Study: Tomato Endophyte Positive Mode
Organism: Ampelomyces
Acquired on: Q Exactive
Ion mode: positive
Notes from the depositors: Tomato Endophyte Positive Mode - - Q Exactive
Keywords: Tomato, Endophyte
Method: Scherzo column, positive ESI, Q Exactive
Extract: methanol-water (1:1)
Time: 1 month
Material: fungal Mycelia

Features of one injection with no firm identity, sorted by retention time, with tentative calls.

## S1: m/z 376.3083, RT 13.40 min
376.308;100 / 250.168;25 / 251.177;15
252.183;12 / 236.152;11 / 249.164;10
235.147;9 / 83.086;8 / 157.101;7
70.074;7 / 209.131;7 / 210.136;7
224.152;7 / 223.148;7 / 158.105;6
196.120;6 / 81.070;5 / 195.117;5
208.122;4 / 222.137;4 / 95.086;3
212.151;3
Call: By mass alone: 157.101 C12H13+, 95.086 C7H11+, 83.086 C6H11+, 81.070 C6H9+.

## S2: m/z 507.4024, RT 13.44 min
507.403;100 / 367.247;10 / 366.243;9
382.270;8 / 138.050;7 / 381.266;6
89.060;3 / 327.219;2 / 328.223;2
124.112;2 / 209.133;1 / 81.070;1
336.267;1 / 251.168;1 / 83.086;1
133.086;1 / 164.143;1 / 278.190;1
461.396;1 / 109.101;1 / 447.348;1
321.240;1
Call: By mass alone: 164.143 C11H18N+, 133.086 C6H13O3+, 124.112 C8H14N+, 109.101 C8H13+, 89.060 C4H9O2+, 83.086 C6H11+, 81.070 C6H9+. Possible markers: 89.060 (polyethylene glycol unit).

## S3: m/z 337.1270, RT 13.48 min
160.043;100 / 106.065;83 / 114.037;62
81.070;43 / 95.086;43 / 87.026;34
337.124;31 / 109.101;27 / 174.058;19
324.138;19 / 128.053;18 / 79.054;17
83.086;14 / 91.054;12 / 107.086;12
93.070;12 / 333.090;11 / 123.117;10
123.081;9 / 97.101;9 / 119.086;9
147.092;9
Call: By mass alone: 147.092 C9H11N2+, 123.117 C9H15+, 123.081 C8H11O+, 119.086 C9H11+, 109.101 C8H13+, 107.086 C8H11+, 106.065 C7H8N+, 97.101 C7H13+, 95.086 C7H11+, 93.070 C7H9+, 91.054 C7H7+, 83.086 C6H11+, 81.070 C6H9+, 79.054 C6H7+.

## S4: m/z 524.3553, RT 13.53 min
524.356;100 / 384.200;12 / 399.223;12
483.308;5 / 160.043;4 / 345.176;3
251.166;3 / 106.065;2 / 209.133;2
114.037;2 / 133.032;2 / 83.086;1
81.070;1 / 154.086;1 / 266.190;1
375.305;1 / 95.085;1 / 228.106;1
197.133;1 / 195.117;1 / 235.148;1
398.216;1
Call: By mass alone: 154.086 C8H12NO2+, 106.065 C7H8N+, 95.085 C7H11+, 83.086 C6H11+, 81.070 C6H9+.

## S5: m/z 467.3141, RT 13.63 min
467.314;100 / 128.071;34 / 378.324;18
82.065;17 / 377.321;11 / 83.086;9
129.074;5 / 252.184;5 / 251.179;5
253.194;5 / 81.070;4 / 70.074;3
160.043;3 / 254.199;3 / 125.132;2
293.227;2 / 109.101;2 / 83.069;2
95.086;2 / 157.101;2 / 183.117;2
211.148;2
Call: Ion formula probably C23H48O7P+. This scan alone may not settle the call.

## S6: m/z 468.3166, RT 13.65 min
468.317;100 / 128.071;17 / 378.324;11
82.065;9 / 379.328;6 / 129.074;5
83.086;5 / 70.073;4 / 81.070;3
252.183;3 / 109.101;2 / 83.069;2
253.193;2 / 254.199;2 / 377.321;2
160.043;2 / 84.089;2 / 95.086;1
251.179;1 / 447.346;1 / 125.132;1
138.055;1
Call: By mass alone: 138.055 C7H8NO2+, 128.071 C6H10NO2+, 125.132 C9H17+, 109.101 C8H13+, 95.086 C7H11+, 83.086 C6H11+, 82.065 C5H8N+, 81.070 C6H9+.

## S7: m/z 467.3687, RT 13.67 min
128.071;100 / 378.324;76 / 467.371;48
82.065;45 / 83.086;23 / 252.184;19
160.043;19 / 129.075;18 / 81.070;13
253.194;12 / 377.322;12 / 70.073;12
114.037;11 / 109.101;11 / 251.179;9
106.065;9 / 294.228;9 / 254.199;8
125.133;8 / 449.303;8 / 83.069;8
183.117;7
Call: By mass alone: 128.071 C6H10NO2+, 125.133 C9H17+, 109.101 C8H13+, 106.065 C7H8N+, 83.086 C6H11+, 82.065 C5H8N+, 81.070 C6H9+.

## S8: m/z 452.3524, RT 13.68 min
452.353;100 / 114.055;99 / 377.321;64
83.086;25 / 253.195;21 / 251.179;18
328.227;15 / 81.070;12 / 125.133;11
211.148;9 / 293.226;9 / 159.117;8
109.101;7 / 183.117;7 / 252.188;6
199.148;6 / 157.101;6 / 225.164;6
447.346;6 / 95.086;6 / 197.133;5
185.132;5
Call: Precursor loses C2H5NO2 to 377.321. Tentative formulas, best first: C30H46NO2+ (score 0.89, explains 97%). Assuming C30H46NO2+: peaks explained: 377.321 C28H41+, 328.227 C21H30NO2+, 293.226 C22H29+, 253.195 C19H25+, 251.179 C19H23+, 225.164 C17H21+, 211.148 C16H19+, 199.148 C15H19+, 197.133 C15H17+, 185.132 C14H17+, 183.117 C14H15+, 159.117 C12H15+, 157.101 C12H13+, 125.133 C9H17+, 114.055 C5H8NO2+, 109.101 C8H13+, 95.086 C7H11+, 83.086 C6H11+, 81.070 C6H9+.

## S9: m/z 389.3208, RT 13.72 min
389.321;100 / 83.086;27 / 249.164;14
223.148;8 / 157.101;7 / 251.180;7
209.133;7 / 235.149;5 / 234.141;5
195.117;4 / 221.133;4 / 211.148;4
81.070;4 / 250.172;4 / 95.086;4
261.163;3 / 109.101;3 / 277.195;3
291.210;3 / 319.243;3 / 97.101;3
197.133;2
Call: Ion formula probably C29H41+. Confidence 0.78.
Peaks:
389.321 = precursor
319.243 = C24H31+ (loss of C5H10)
291.210 = C22H27+ (loss of C7H14)
277.195 = C21H25+
261.163 = C20H21+
251.180 = C19H23+
250.172 = C19H22+•
249.164 = C19H21+
235.149 = C18H19+
234.141 = C18H18+•
223.148 = C17H19+
221.133 = C17H17+
211.148 = C16H19+
209.133 = C16H17+
197.133 = C15H17+
195.117 = C15H15+
157.101 = C12H13+
109.101 = C8H13+
97.101 = C7H13+
95.086 = C7H11+
83.086 = C6H11+
81.070 = C6H9+

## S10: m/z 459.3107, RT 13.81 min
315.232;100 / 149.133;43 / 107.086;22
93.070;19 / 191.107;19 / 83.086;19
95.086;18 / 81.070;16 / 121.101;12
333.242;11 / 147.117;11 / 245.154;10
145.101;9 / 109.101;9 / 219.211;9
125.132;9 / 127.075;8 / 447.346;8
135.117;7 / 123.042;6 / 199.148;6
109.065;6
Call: [M+H]+ of C28H42O5; a weak lead is Chaxine B, CC(C)C(C)C=CC(C)C1CCC2C(=CC(=O)OC3(C)CCC(O)CC3=O)C(=O)CCC21C or something close to it. Confidence 0.50.
Peaks:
333.242 = C21H33O3+
315.232 = C21H31O2+
245.154 = C16H21O2+
219.211 = C16H27+
199.148 = C15H19+
191.107 = C12H15O2+
149.133 = C11H17+
147.117 = C11H15+
145.101 = C11H13+
135.117 = C10H15+
127.075 = C7H11O2+
125.132 = C9H17+
121.101 = C9H13+
109.101 = C8H13+
109.065 = C7H9O+
107.086 = C8H11+
95.086 = C7H11+
93.070 = C7H9+
83.086 = C6H11+
81.070 = C6H9+
Structure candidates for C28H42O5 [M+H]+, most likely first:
Chaxine B, CC(C)C(C)C=CC(C)C1CCC2C(=CC(=O)OC3(C)CCC(O)CC3=O)C(=O)CCC21C (34%)
CC(C)C(C)C=CC(C)C1CCC2C(=CC(=O)OC3CCC(C)(O)C(=O)C3)C(=O)CCC21C (11%)
none of these (55%)

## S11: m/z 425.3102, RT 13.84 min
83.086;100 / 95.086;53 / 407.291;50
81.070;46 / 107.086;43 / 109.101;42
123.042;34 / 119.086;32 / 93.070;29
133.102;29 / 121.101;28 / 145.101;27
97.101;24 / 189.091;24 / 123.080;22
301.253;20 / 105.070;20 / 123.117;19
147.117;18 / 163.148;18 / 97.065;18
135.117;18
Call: Ion formula probably C21H45O8+. The call may need more than this one scan. Confidence 0.51.
Peaks:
189.091 = C12H13O2+
163.148 = C12H19+
147.117 = C11H15+
145.101 = C11H13+
135.117 = C10H15+
133.102 = C10H13+
123.117 = C9H15+
123.080 = C8H11O+
121.101 = C9H13+
119.086 = C9H11+
109.101 = C8H13+
107.086 = C8H11+
105.070 = C8H9+
97.101 = C7H13+
97.065 = C6H9O+
95.086 = C7H11+
93.070 = C7H9+
83.086 = C6H11+
81.070 = C6H9+
Structure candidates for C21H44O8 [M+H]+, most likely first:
PPG (7), CC(O)COC(C)COC(C)COC(C)COC(C)COC(C)COC(C)CO (18%)
none of these (82%)

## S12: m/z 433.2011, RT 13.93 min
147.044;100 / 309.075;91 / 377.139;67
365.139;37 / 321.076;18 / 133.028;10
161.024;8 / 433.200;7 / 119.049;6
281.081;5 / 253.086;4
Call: [M+H]+ of C27H28O5; a weak lead is aspulvinone H, CC(C)=CCc1cc(C=C2OC(=O)C(c3ccc(O)c(CC=C(C)C)c3)=C2O)ccc1O or something close to it. Confidence 0.51.
Peaks:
433.200 = precursor
377.139 = C23H21O5+ (loss of C4H8)
365.139 = C22H21O5+ (loss of C5H8)
321.076 = C19H13O5+
309.075 = C18H13O5+
281.081 = C17H13O4+
253.086 = C16H13O3+
161.024 = C9H5O3+
147.044 = C9H7O2+
133.028 = C8H5O2+
119.049 = C8H7O+
Structure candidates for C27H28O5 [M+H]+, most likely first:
aspulvinone H, CC(C)=CCc1cc(C=C2OC(=O)C(c3ccc(O)c(CC=C(C)C)c3)=C2O)ccc1O (24%)
none of these (76%)

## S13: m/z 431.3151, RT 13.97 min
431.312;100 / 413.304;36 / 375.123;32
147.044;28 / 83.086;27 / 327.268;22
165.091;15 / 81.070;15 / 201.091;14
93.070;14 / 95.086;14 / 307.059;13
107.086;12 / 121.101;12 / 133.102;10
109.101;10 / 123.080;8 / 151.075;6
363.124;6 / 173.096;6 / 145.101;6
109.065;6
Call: Precursor loses H2O to 413.304. By mass alone: 145.101 C11H13+, 133.102 C10H13+, 121.101 C9H13+, 109.101 C8H13+, 107.086 C8H11+, 95.086 C7H11+, 93.070 C7H9+, 83.086 C6H11+, 81.070 C6H9+.

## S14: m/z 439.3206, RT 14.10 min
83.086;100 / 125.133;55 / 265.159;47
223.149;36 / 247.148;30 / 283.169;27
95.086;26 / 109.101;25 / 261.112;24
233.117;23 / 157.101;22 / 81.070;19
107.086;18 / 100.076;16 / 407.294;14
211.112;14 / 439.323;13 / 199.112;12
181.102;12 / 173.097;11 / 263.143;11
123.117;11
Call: Ion formula probably C29H43O3+. Confidence 0.81.
Peaks:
439.323 = precursor
407.294 = C28H39O2+ (loss of CH4O)
283.169 = C19H23O2+
265.159 = C19H21O+
233.117 = C14H17O3+
223.149 = C17H19+
211.112 = C15H15O+
199.112 = C14H15O+
181.102 = C14H13+
173.097 = C12H13O+
157.101 = C12H13+
125.133 = C9H17+
123.117 = C9H15+
109.101 = C8H13+
107.086 = C8H11+
95.086 = C7H11+
83.086 = C6H11+
81.070 = C6H9+

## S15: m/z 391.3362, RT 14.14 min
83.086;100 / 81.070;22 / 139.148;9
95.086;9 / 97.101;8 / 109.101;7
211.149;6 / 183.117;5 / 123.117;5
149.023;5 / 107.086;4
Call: Ion formula probably C29H43+. Confidence 0.78.
Peaks:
211.149 = C16H19+
183.117 = C14H15+
139.148 = C10H19+
123.117 = C9H15+
109.101 = C8H13+
107.086 = C8H11+
97.101 = C7H13+
95.086 = C7H11+
83.086 = C6H11+
81.070 = C6H9+

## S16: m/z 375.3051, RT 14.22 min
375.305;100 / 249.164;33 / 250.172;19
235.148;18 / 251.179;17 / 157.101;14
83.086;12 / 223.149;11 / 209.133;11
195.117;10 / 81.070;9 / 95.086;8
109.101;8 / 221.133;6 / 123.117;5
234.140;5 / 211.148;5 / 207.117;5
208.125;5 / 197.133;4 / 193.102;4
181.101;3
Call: Ion formula probably C28H39+. This scan alone may not settle the call. Confidence 0.85.
Peaks:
375.305 = precursor
251.179 = C19H23+
250.172 = C19H22+•
249.164 = C19H21+
235.148 = C18H19+
234.140 = C18H18+•
223.149 = C17H19+
221.133 = C17H17+
211.148 = C16H19+
209.133 = C16H17+
208.125 = C16H16+•
207.117 = C16H15+
197.133 = C15H17+
195.117 = C15H15+
193.102 = C15H13+
181.101 = C14H13+
157.101 = C12H13+
123.117 = C9H15+
109.101 = C8H13+
95.086 = C7H11+
83.086 = C6H11+
81.070 = C6H9+

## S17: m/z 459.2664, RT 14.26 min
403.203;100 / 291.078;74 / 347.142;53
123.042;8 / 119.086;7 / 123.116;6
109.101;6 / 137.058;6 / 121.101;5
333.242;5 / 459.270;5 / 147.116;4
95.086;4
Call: Ion formula probably C27H40O4P+. Confidence 0.54.
Peaks:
459.270 = precursor
403.203 = C23H32O4P+ (loss of C4H8)
347.142 = C19H24O4P+
291.078 = C15H16O4P+
147.116 = C11H15+
123.116 = C9H15+
121.101 = C9H13+
119.086 = C9H11+
109.101 = C8H13+
95.086 = C7H11+

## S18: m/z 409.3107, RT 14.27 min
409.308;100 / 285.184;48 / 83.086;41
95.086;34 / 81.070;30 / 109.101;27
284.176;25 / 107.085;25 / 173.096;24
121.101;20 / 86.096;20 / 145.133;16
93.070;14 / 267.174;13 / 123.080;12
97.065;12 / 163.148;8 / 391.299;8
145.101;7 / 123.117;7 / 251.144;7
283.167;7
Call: By mass alone: 163.148 C12H19+, 145.133 C7H17N2O+, 145.101 C11H13+, 123.117 C9H15+, 123.080 C8H11O+, 121.101 C9H13+, 109.101 C8H13+, 107.085 C8H11+, 97.065 C6H9O+, 95.086 C7H11+, 93.070 C7H9+, 86.096 C5H12N+, 83.086 C6H11+, 81.070 C6H9+. Possible markers: 86.096 (leucine or isoleucine immonium).

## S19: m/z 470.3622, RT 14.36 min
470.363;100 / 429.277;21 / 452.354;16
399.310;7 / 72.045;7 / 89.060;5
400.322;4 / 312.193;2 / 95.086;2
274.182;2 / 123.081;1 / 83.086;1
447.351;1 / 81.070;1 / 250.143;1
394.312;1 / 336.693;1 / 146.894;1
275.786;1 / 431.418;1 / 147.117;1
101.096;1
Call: By mass alone: 147.117 C11H15+, 123.081 C8H11O+, 101.096 C6H13O+, 95.086 C7H11+, 89.060 C4H9O2+, 83.086 C6H11+, 81.070 C6H9+, 72.045 C3H6NO+. Possible markers: 89.060 (polyethylene glycol unit).

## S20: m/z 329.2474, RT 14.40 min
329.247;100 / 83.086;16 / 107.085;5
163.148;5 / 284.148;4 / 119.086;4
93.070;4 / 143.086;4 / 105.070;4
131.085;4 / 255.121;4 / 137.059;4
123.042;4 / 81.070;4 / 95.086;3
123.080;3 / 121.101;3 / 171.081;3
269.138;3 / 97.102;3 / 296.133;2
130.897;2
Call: Ion formula probably C22H33O2+. Confidence 0.82.
Peaks:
329.247 = precursor
171.081 = C12H11O+
163.148 = C12H19+
143.086 = C11H11+
131.085 = C10H11+
123.080 = C8H11O+
121.101 = C9H13+
119.086 = C9H11+
107.085 = C8H11+
105.070 = C8H9+
97.102 = C7H13+
95.086 = C7H11+
93.070 = C7H9+
83.086 = C6H11+
81.070 = C6H9+

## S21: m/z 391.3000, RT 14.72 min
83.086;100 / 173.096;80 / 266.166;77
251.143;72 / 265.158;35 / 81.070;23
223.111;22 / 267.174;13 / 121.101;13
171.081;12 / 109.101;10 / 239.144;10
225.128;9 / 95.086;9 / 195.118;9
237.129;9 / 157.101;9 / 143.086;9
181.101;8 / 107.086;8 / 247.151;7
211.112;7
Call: Tentative formulas, best first: C28H39O+ (score 0.88, explains 100%). Assuming C28H39O+: fragments: 267.174 C19H23O+, 265.158 C19H21O+, 251.143 C18H19O+, 239.144 C17H19O+, 237.129 C17H17O+, 225.128 C16H17O+, 223.111 C16H15O+, 211.112 C15H15O+, 195.118 C15H15+, 181.101 C14H13+, 173.096 C12H13O+, 171.081 C12H11O+, 157.101 C12H13+, 143.086 C11H11+, 121.101 C9H13+, 109.101 C8H13+, 107.086 C8H11+, 95.086 C7H11+, 83.086 C6H11+, 81.070 C6H9+.

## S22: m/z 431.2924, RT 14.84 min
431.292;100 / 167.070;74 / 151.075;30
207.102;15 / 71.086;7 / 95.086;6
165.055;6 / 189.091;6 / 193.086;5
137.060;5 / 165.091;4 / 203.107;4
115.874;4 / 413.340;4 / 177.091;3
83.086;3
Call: Ion formula probably C28H40NaO2+. Another ion of the same compound would help confirm this.
